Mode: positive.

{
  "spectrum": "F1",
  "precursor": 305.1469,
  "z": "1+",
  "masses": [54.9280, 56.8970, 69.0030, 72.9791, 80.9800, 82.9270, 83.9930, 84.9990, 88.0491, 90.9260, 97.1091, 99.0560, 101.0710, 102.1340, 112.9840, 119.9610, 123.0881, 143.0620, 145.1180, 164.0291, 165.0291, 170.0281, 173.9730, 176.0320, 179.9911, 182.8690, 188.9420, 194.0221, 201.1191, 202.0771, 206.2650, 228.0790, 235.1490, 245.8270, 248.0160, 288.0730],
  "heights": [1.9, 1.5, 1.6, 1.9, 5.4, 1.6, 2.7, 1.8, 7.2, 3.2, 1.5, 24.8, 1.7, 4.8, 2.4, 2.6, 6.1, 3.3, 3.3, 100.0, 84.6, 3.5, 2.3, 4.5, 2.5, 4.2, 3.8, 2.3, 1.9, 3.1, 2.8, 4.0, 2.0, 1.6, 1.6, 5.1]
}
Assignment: Composition C14H22N2NaO4+; not identified further. This scan alone may not settle the call. RT = 8.4 min

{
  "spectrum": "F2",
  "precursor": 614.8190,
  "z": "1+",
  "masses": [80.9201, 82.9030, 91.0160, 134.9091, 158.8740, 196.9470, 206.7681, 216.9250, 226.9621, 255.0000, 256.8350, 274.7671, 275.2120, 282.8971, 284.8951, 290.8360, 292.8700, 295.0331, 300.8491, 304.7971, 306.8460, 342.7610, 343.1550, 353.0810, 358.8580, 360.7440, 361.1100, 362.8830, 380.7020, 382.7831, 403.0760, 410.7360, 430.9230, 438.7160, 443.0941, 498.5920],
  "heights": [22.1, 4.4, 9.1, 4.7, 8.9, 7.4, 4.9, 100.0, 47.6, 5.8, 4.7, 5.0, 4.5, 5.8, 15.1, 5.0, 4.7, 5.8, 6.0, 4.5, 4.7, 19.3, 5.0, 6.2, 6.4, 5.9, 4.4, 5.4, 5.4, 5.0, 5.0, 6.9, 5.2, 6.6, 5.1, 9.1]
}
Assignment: Reads as inorganic or metal-containing ion. RT = 8.4 min

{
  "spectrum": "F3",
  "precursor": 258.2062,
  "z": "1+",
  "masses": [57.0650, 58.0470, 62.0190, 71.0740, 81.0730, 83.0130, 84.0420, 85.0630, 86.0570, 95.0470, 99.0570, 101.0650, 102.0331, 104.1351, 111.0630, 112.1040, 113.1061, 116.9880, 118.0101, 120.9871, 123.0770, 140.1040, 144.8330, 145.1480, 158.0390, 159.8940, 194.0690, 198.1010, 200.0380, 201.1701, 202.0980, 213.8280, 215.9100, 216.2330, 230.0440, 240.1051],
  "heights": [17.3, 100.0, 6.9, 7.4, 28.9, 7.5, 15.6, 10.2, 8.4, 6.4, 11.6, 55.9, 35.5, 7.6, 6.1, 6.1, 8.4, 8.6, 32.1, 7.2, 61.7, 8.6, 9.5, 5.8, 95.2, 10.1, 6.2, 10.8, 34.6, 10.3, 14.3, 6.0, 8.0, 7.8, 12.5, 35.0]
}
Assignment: Tentative composition C14H28NO3+. This scan alone may not settle the call. Much of the strong signal is not assigned to this ion. RT = 8.4 min

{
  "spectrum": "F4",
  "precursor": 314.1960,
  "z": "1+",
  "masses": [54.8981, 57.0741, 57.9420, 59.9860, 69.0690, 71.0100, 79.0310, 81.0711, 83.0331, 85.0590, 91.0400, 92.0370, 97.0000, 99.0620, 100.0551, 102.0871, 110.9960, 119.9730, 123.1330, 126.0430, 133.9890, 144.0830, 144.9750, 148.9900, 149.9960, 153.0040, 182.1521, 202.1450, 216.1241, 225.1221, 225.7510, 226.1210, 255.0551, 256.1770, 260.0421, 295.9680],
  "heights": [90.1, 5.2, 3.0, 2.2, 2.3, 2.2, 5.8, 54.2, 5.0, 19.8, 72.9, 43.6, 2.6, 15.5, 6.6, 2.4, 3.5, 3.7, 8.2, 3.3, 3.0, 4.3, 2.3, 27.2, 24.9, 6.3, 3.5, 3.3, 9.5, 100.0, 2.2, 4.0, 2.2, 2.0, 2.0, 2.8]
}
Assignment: Tentative composition C16H28NO5+. This scan alone may not settle the call. Much of the strong signal is not assigned to this ion. RT = 8.4 min

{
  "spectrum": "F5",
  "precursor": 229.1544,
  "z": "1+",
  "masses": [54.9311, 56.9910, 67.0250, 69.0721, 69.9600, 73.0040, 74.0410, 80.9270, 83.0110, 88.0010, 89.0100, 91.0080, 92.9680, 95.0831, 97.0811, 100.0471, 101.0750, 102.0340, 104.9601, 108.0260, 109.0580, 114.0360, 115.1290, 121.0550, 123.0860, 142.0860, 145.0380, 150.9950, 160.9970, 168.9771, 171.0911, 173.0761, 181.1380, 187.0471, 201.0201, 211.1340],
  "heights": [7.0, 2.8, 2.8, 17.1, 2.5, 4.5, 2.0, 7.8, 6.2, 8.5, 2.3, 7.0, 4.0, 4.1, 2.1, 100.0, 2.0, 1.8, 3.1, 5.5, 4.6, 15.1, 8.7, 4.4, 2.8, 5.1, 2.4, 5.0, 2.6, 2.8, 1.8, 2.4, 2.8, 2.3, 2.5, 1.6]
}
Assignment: Tentative composition C11H21N2O3+. This scan alone may not settle the call. Much of the strong signal is not assigned to this ion. RT = 8.4 min

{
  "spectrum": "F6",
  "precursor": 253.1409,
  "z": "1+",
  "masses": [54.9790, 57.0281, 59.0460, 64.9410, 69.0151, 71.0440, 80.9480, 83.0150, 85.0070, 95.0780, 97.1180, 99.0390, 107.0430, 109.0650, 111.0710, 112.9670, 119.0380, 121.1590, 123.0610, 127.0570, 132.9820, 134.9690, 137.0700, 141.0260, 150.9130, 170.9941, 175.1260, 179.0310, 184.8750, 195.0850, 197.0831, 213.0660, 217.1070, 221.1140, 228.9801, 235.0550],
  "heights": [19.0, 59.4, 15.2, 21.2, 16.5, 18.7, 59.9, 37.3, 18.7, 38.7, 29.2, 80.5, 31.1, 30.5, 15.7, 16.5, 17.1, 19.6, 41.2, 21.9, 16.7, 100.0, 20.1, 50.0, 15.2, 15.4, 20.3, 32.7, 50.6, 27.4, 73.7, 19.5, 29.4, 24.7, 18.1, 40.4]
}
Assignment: Assigned ions: 221.1140 C11H18NaO3+, 109.0650 C7H9O+. Tentative composition C12H22NaO4+. Much of the strong signal is not assigned to this ion. RT = 8.4 min

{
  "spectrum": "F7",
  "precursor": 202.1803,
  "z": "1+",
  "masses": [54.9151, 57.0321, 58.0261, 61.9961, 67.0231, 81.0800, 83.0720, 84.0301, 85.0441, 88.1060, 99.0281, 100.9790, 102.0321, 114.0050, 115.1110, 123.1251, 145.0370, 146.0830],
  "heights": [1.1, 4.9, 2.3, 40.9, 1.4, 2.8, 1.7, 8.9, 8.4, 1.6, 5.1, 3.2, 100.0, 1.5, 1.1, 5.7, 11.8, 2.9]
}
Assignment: Tentative composition C11H24NO2+. Much of the strong signal is not assigned to this ion. RT = 8.5 min

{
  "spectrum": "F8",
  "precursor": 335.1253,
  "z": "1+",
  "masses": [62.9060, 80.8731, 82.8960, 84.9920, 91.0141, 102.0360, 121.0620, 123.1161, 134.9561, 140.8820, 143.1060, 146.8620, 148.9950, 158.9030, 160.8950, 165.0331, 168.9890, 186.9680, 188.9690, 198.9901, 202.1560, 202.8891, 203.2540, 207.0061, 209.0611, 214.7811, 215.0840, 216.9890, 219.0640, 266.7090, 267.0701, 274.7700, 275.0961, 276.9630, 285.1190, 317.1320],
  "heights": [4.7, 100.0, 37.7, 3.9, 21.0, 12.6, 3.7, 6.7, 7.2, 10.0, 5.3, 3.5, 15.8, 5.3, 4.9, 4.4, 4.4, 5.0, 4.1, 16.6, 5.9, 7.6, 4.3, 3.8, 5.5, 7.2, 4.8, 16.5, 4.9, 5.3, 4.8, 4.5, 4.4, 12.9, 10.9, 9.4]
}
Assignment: Not annotated. RT = 8.5 min

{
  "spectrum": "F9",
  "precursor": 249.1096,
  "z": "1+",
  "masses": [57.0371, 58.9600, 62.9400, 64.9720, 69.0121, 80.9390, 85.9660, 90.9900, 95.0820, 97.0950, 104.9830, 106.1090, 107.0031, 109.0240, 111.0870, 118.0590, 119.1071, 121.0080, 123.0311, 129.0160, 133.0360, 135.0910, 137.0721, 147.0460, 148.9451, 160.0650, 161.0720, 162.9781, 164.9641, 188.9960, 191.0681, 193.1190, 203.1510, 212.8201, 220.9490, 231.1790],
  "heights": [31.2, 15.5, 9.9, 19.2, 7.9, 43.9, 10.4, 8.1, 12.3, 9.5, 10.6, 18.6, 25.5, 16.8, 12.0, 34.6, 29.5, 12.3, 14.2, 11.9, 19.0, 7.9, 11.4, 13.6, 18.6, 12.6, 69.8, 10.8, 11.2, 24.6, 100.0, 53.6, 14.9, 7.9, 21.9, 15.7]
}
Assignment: Tentative composition C12H18NaO4+. RT = 8.5 min

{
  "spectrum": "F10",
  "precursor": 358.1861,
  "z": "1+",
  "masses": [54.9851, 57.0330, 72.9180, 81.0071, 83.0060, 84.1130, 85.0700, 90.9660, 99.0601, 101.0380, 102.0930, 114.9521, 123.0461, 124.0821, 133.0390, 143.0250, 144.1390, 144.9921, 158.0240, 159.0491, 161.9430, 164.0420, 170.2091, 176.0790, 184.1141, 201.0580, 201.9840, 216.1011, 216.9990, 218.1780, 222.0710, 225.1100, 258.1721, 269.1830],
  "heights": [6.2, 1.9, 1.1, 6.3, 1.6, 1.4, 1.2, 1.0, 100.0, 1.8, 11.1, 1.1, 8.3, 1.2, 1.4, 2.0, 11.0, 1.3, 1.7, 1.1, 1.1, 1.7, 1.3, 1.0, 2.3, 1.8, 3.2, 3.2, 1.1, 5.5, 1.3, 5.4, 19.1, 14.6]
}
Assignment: Composition C17H28NO7+; not identified further. This scan alone may not settle the call. Much of the strong signal is not assigned to this ion. RT = 8.5 min

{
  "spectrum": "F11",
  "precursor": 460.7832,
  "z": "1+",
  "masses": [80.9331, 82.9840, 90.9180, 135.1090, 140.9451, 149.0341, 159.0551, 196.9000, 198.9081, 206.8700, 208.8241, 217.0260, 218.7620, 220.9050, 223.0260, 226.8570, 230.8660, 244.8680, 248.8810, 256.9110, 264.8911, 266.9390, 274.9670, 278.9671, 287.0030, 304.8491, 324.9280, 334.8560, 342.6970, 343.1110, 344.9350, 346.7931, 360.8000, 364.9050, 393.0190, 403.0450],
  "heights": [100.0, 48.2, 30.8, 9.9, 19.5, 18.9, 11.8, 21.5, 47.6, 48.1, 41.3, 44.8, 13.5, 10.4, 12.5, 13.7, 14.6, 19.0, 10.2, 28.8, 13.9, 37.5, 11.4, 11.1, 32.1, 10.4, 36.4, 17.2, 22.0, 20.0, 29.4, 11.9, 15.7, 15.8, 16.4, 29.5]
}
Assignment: Reads as inorganic or metal-containing ion. RT = 8.5 min

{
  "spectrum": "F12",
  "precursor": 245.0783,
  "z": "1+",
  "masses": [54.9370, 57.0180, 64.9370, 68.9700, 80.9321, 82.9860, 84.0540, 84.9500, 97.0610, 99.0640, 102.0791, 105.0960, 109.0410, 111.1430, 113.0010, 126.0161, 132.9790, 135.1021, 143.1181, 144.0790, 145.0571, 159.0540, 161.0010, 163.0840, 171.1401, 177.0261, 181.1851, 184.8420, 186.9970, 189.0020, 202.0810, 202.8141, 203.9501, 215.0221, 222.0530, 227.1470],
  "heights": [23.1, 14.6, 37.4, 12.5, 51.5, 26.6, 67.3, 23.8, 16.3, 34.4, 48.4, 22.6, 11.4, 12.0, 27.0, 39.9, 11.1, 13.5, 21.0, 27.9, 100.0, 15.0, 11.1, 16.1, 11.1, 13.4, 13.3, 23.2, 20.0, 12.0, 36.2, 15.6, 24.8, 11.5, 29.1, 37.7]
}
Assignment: Tentative composition C12H14NaO4+. RT = 8.5 min

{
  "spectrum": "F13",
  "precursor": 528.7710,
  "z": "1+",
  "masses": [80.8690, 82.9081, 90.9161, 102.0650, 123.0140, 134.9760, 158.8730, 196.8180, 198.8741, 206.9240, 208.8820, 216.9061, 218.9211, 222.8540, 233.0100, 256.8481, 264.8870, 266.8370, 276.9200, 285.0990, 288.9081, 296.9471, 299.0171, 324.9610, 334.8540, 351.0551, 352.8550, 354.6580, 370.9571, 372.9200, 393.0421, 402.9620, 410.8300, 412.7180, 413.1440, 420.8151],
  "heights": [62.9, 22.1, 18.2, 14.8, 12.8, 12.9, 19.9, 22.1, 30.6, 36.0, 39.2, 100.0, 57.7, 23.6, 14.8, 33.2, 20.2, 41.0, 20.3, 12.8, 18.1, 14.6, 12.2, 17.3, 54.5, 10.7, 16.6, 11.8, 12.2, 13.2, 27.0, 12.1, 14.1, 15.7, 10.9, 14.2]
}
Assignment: Reads as inorganic or metal-containing ion. RT = 8.5 min

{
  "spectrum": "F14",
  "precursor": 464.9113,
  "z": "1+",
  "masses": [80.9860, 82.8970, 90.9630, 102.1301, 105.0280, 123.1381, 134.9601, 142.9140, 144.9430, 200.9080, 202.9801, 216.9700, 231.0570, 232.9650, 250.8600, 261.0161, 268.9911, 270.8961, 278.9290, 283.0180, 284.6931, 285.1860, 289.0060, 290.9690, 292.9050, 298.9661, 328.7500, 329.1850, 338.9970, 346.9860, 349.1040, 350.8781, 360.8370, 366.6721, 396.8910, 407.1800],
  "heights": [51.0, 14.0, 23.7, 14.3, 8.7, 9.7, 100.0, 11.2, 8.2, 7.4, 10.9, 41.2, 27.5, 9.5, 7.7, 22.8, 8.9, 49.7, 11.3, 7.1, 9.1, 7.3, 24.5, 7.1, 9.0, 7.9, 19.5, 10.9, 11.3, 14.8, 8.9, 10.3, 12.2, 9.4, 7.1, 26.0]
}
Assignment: Reads as inorganic or metal-containing ion. RT = 8.5 min

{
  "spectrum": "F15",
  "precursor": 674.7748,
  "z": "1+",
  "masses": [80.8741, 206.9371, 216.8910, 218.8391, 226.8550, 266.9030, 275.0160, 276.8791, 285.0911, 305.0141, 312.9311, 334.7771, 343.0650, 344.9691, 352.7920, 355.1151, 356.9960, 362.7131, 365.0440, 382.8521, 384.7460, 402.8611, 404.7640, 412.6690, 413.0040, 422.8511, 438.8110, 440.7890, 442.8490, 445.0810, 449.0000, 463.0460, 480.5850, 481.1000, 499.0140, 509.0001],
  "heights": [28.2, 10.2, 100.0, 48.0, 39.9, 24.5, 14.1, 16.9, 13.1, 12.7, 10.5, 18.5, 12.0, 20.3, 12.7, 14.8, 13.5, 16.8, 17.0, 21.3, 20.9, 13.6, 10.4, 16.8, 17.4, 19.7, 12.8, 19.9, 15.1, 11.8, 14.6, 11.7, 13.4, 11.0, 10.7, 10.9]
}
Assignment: Reads as inorganic or metal-containing ion. RT = 8.5 min

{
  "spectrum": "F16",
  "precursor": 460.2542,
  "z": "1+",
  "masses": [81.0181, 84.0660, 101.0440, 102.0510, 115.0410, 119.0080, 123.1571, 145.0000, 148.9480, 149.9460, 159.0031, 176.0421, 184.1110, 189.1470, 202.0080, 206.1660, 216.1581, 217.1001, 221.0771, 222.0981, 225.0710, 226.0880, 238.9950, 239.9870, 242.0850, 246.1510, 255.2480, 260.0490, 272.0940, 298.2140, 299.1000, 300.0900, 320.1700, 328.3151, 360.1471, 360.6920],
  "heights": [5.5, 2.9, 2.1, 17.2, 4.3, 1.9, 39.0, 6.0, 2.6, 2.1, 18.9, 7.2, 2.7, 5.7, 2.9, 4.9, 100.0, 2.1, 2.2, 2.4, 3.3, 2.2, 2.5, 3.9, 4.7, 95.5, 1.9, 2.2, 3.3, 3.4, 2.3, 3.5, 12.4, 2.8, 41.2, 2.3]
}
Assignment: Tentative composition C22H38NO9+. This scan alone may not settle the call. RT = 8.5 min

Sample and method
Species: Homo sapiens
Acquired on: Orbitrap Eclipse
Preparation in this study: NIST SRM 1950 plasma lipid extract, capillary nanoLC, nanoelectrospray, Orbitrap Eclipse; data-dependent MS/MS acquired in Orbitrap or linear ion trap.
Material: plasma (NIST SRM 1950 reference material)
Method: MS/MS in quadrupole linear ion trap
Study: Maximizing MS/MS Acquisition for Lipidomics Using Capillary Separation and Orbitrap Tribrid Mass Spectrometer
